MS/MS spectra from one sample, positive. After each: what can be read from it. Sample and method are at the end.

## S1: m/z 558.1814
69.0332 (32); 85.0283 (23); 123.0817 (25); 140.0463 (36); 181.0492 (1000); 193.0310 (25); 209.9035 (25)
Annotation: Ion formula probably C24H32NO14+.
Peaks: 181.0492 C9H9O4+
Possible structures for C24H28O14 [M+NH4]+ (probability): COc1cc(C(=O)OCC2OC(Oc3c(OC)cc(C(=O)O)cc3OC)C(O)C(O)C2O)cc(OC)c1O (0.42); other (0.58)

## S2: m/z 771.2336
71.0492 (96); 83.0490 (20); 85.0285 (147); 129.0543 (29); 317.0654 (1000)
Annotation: [M+H]+ of C34H42O20; a weak lead is COc1cc(-c2oc3cc(OC4OC(COC5OC(C)C(O)C(O)C5O)C(O)C(O)C4O)cc(O)c3c(=O)c2OC2OC(C)C(O)C(O)C2O)ccc1O or something close to it. Class: Flavonoids.
Peaks: 317.0654 C16H13O7+; 85.0285 C4H5O2+; 71.0492 C4H7O+

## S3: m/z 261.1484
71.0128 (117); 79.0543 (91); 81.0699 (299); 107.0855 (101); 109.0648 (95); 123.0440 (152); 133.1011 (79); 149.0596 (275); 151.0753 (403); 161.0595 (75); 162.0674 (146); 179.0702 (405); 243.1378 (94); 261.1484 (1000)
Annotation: Likely formula C16H20O3 ([M+H]+, ion C16H21O3+).
Peaks: 261.1484 precursor; 243.1378 C16H19O2+ (H2O lost); 179.0702 C10H11O3+ (C6H10 lost); 162.0674 C10H10O2+•; 161.0595 C10H9O2+; 151.0753 C9H11O2+; 149.0596 C9H9O2+; 133.1011 C10H13+; 123.0440 C7H7O2+; 109.0648 C7H9O+; 107.0855 C8H11+; 81.0699 C6H9+; 79.0543 C6H7+; 71.0128 C3H3O2+

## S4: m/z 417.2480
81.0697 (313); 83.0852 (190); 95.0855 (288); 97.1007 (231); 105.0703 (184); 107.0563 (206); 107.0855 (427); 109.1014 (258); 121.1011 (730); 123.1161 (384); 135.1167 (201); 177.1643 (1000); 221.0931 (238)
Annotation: Likely formula C21H36O8 ([M+H]+, ion C21H37O8+).
Peaks: 177.1643 C13H21+; 135.1167 C10H15+; 123.1161 C9H15+; 121.1011 C9H13+; 109.1014 C8H13+; 107.0855 C8H11+; 105.0703 C8H9+; 97.1007 C7H13+; 95.0855 C7H11+; 83.0852 C6H11+; 81.0697 C6H9+
Possible structures for C21H36O8 [M+H]+ (probability): CC(=CCCC(C)OC1OC(CO)C(O)C(O)C1O)CCC1CC(=O)OC1(C)C (0.35); other (0.65)

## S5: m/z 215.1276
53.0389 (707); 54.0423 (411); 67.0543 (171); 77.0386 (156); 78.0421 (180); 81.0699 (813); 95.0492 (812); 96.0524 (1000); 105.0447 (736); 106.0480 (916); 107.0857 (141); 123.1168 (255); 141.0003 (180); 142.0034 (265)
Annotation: Likely formula C11H18O4 ([M+H]+, ion C11H19O4+). Much of the strong signal is not assigned to this ion.

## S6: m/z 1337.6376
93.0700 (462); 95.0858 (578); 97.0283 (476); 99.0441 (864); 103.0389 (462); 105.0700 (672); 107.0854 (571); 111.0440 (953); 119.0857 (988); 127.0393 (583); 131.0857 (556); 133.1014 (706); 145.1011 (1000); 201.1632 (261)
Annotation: Ion formula probably C63H101O30+. Class: Prenol lipids.
Peaks: 201.1632 C15H21+; 145.1011 C11H13+; 133.1014 C10H13+; 131.0857 C10H11+; 127.0393 C6H7O3+; 119.0857 C9H11+; 111.0440 C6H7O2+; 107.0854 C8H11+; 105.0700 C8H9+; 103.0389 C4H7O3+; 99.0441 C5H7O2+; 97.0283 C5H5O2+; 95.0858 C7H11+; 93.0700 C7H9+
Possible structures for C63H100O30 [M+H]+ (probability): CC1OC(OC2C(OC(=O)C34CCC(C)(C)CC3C3=CCC5C6(C)CC(O)C(OC7OC(CO)C(O)C(O)C7OC7OCC(O)C(O)C7O)C(C)(CO)C6CCC5(C)C3(C)CC4)OCC(O)C2O)C(O)C(OC2OCC(O)C(O)C2O)C1OC(=O)CC(C)(O)CC(=O)O (0.11); other (0.89)

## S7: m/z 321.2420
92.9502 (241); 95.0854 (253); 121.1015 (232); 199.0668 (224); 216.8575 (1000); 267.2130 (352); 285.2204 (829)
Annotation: Ion formula probably C20H33O3+.

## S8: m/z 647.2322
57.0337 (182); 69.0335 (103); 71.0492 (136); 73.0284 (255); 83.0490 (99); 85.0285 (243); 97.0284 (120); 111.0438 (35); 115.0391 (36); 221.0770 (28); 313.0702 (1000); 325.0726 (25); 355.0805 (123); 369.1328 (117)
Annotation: [M+H]+ of C32H38O14; a weak lead is Sagittatoside B, COc1ccc(-c2oc3c(CC=C(C)C)c(O)cc(O)c3c(=O)c2OC2OC(C)C(O)C(O)C2OC2OCC(O)C(O)C2O)cc1 or something close to it. Class: Flavonoids.
Peaks: 369.1328 C21H21O6+; 355.0805 C19H15O7+; 313.0702 C17H13O6+; 97.0284 C5H5O2+; 85.0285 C4H5O2+; 83.0490 C5H7O+; 73.0284 C3H5O2+; 71.0492 C4H7O+; 69.0335 C4H5O+; 57.0337 C3H5O+
Possible structures for C32H38O14 [M+H]+ (probability): Sagittatoside B, COc1ccc(-c2oc3c(CC=C(C)C)c(O)cc(O)c3c(=O)c2OC2OC(C)C(O)C(O)C2OC2OCC(O)C(O)C2O)cc1 (0.23); other (0.77)

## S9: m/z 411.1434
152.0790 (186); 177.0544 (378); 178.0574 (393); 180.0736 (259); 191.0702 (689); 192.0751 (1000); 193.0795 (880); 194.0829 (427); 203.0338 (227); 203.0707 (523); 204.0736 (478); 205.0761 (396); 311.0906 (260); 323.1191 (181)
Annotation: Likely formula C23H22O7 ([M+H]+, ion C23H23O7+). Much of the strong signal is not assigned to this ion.

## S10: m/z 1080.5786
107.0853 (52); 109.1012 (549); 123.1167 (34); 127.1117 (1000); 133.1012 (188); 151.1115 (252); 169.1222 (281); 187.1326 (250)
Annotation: [M+NH4]+ of C48H86O25; a weak lead is CCCCCC(O)CC(CC(=O)OC(CCCCC)CC(CC(=O)OC(CCCCC)CC(CC(=O)O)OC1OC(CO)C(O)C(O)C1O)OC1OC(CO)C(O)C(O)C1O)OC1OC(CO)C(O)C(O)C1O or something close to it. Class: Fatty Acyls.
Peaks: 187.1326 C10H19O3+; 169.1222 C10H17O2+; 151.1115 C10H15O+; 133.1012 C10H13+; 127.1117 C8H15O+; 109.1012 C8H13+; 107.0853 C8H11+
Possible structures for C48H86O25 [M+NH4]+ (probability): CCCCCC(O)CC(CC(=O)OC(CCCCC)CC(CC(=O)OC(CCCCC)CC(CC(=O)O)OC1OC(CO)C(O)C(O)C1O)OC1OC(CO)C(O)C(O)C1O)OC1OC(CO)C(O)C(O)C1O (0.36); CCCCCC(CC(CC(=O)O)OC1OC(CO)C(O)C(O)C1O)OC(=O)CC(CC(CCCCC)OC(=O)CC(O)CC(CCCCC)OC1OC(CO)C(O)C(O)C1O)OC1OC(CO)C(O)C(O)C1O (0.19); other (0.45)

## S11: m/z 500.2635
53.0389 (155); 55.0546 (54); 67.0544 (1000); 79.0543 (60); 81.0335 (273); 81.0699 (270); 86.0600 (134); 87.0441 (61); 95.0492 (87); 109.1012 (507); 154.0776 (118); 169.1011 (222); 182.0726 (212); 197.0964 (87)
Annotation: Ion formula probably C28H38NO7+.
Peaks: 197.0964 C14H13O+; 182.0726 C13H10O+•; 169.1011 C13H13+; 154.0776 C12H10+•; 109.1012 C8H13+; 95.0492 C6H7O+; 87.0441 C4H7O2+; 81.0699 C6H9+; 81.0335 C5H5O+; 79.0543 C6H7+; 67.0544 C5H7+; 55.0546 C4H7+; 53.0389 C4H5+

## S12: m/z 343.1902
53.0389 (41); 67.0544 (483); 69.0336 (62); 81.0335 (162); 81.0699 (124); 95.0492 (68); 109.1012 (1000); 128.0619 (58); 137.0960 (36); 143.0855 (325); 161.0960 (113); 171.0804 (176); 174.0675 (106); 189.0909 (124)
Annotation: Tentatively Septeremophilane F, CCC(C)C=CC=CC(=O)OC1C=CC2=CC(=O)C(O)=CC2(C)C1C (C21H26O4, [M+H]+). Class: Fatty Acyls.
Peaks: 189.0909 C12H13O2+; 174.0675 C11H10O2+•; 171.0804 C12H11O+; 161.0960 C11H13O+; 143.0855 C11H11+; 109.1012 C8H13+; 95.0492 C6H7O+; 81.0699 C6H9+; 81.0335 C5H5O+; 69.0336 C4H5O+; 67.0544 C5H7+; 53.0389 C4H5+
Possible structures for C21H26O4 [M+H]+ (probability): Septeremophilane F, CCC(C)C=CC=CC(=O)OC1C=CC2=CC(=O)C(O)=CC2(C)C1C (0.61); other (0.39)
